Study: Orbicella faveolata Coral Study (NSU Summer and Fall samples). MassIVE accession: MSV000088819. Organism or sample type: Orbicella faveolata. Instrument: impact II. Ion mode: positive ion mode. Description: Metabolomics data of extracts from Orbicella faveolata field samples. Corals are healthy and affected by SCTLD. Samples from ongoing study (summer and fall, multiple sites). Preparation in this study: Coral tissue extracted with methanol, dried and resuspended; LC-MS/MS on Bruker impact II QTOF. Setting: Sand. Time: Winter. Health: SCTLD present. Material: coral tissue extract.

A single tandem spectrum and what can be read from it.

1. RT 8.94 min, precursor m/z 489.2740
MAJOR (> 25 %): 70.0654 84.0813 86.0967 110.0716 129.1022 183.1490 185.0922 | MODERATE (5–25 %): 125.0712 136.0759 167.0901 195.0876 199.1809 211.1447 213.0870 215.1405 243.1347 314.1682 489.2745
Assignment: By mass alone: 136.0759 C8H10NO+, 129.1022 C6H13N2O+, 125.0712 C6H9N2O+, 110.0716 C5H8N3+, 86.0967 C5H12N+, 84.0813 C5H10N+, 70.0654 C4H8N+.
